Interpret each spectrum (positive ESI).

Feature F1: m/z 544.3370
103.916	7
104.108	94	C5H14NO+
255.753	7
273.039	11
314.240	7
339.289	11	C21H39O3+
485.263	100	C23H43NaO7P+ (C3H9N lost)
486.266	13
491.189	8
544.336	93	C26H52NNaO7P+ precursor
ID: Likely the lipid LPC 18:1 (C26H52NO7P, [M+Na]+). Estimated probability 0.74.

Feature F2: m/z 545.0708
104.108	50
137.024	13	C7H5O3+
146.982	9
251.796	8
273.039	100	C14H9O6+
409.055	47	C21H13O9+
485.263	60
486.267	13
539.433	9
545.070	43	C28H17O12+ precursor
ID: Ion formula probably C28H17O12+. Estimated probability 0.74.

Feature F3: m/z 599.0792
159.005	100	C7H4NaO3+
173.021	39	C8H6NaO3+
176.008	9
295.021	9	C14H8NaO6+
313.031	33	C14H10NaO7+
326.039	16	C15H11NaO7+•
327.047	59	C15H12NaO7+
449.047	47	C21H14NaO10+
463.063	59	C22H16NaO10+
599.079	45	C29H20NaO13+ precursor
ID: Ion formula probably C29H20NaO13+. Estimated probability 0.55.

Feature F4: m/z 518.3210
104.108	42	C5H14NO+
146.982	7	C2H5NaO4P+
184.011	2
184.074	2
313.273	2	C19H37O3+
340.166	2
389.971	2
420.160	2
459.247	34	C21H41NaO7P+ (C3H9N lost)
518.320	100	C24H50NNaO7P+ precursor
ID: A weak lead: LPC 16:0, C24H50NO7P, [M+Na]+. Estimated probability 0.69.

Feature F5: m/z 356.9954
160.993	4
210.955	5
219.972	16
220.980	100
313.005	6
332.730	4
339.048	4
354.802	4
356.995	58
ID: Reads as inorganic or metal-containing ion. Estimated probability 0.80.

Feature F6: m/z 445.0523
159.006	10	C7H4NaO3+
173.021	30	C8H6NaO3+
177.919	6
182.101	6
239.143	6
274.702	6
295.021	56	C14H8NaO6+
309.036	25	C15H10NaO6+
381.424	6
445.052	100	C22H14NaO9+ precursor
ID: Ion formula probably C22H14NaO9+. Estimated probability 0.66.

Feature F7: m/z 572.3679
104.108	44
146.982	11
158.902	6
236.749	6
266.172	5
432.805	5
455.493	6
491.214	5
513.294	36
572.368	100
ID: A weak lead: LPC 20:1, C28H56NO7P, [M+Na]+.

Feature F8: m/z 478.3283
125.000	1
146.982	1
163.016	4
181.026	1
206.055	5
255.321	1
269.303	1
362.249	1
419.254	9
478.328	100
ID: Ion formula probably C24H49NO6P+.

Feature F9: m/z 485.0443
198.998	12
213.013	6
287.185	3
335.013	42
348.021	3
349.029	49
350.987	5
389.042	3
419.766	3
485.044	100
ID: Candidate ion formulas, none certain: C16H22ClN2O9S2+, score 0.17. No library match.

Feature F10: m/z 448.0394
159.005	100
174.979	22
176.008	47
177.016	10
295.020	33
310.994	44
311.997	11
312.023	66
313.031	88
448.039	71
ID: No confident formula. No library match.

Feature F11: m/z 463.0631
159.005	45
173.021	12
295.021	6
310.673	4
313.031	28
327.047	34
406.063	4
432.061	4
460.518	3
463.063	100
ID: Candidate ion formulas, none certain: C22H16NaO10+, score 0.14. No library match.

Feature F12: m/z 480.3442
104.108	55	C5H14NO+
162.028	5
184.073	8	C5H15NO4P+
235.182	5
308.002	5
317.128	5
319.116	5
382.729	5
385.031	6
480.343	100	C24H51NO6P+ precursor
ID: Likely formula C24H50NO6P ([M+H]+, ion C24H51NO6P+). Estimated probability 0.96.

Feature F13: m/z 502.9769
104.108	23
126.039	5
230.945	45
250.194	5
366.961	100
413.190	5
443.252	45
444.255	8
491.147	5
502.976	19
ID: Reads as inorganic or metal-containing ion. Estimated probability 0.80.

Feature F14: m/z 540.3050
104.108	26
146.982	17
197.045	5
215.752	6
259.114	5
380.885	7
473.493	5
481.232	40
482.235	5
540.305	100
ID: A weak lead: LPC 18:3, C26H48NO7P, [M+Na]+.

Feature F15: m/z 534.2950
104.108	100	C5H14NO+
225.120	4
288.182	5
316.667	4
350.407	5
356.126	5
465.046	5
475.221	43	C21H41KO7P+ (C3H9N lost)
485.840	4
534.294	84	C24H50KNO7P+ precursor
ID: A weak lead: LPC 16:0, C24H50NO7P, [M+K]+. Estimated probability 0.65.

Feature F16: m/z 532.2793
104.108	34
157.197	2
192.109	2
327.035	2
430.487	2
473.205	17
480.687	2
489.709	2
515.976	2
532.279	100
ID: Precursor loses C3H9N to 473.205. No confident formula. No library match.

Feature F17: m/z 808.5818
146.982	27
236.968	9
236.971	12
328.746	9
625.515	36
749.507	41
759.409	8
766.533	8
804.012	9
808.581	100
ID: A weak lead: PC 36:2, C44H84NO8P, [M+Na]+.

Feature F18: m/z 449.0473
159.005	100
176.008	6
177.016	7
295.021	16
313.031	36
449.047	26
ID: Candidate ion formulas, none certain: C21H14NaO10+, score 0.29; C18H18KO11+, score 0.11. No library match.

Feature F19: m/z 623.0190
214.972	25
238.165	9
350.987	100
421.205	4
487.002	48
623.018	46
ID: Candidate ion formulas, none certain: C26H17NaO15P+, score 0.23. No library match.

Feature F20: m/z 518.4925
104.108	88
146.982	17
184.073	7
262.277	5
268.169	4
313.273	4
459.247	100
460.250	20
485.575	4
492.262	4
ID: Ion formula probably C34H64NO2+. The call may need more than this one scan.

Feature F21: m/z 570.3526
104.108	15	C5H14NO+
106.872	7
146.982	26	C2H5NaO4P+
365.304	9
385.473	7
391.389	7
476.432	8
494.146	7
511.278	70	C25H45NaO7P+ (C3H9N lost)
570.352	100	C28H54NNaO7P+ precursor
ID: Likely the lipid LPC 20:2 (C28H54NO7P, [M+Na]+). Estimated probability 0.74.

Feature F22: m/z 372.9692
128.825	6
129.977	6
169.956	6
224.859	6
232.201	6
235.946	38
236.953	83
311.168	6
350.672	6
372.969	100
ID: Reads as inorganic or metal-containing ion. Estimated probability 0.65.

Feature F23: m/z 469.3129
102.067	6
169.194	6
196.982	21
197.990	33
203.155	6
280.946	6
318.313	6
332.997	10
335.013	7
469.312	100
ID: Fragments with one fitting formula: 102.067 C3H8N3O+. No confident formula. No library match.

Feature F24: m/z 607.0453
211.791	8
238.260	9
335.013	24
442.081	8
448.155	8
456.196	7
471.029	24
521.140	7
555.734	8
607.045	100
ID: No confident formula. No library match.

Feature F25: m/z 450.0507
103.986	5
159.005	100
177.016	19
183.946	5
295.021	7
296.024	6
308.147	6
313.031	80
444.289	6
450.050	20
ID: No confident formula. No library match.

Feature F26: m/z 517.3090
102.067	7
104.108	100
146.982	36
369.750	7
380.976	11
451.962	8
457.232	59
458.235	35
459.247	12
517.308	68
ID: Precursor loses C3H9N to 458.235. Fragments with one fitting formula: 102.067 C3H8N3O+. No confident formula. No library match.

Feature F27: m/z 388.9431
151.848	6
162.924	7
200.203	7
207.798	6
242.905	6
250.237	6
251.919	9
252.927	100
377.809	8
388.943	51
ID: Reads as inorganic or metal-containing ion. Estimated probability 0.65.

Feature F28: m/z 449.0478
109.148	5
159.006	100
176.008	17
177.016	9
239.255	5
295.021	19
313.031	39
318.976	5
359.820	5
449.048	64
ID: Candidate ion formulas, none certain: C21H14NaO10+, score 0.09. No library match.

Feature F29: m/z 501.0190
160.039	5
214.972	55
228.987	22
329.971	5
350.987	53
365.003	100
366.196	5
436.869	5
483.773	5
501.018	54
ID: Reads as inorganic or metal-containing ion. Estimated probability 0.65.

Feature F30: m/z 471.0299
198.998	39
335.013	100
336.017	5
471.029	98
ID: Candidate ion formulas, none certain: C12H17N4O12P2+, score 0.17. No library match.

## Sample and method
Source: Bathymodiolus puteoserpentis
Study design: On-tissue MALDI imaging MS/MS of cryosections from the deep-sea mussel Bathymodiolus puteoserpentis and its intracellular symbiotic bacteria. The assay supports annotation of host and symbiont metabolites within the metaFISH spatial metabolomics pipeline. No treatment groups are compared.
Method: AP-MALDI imaging, DHB matrix, positive mode
Title: MetaboLights MTBLS805 - GNPS Spatial metabolomics of in situ, host-microbe interactions (On-tissue MALDI imaging MS/MS assay)
Keywords: GNPS Metabolomics MetaboLights
MassIVE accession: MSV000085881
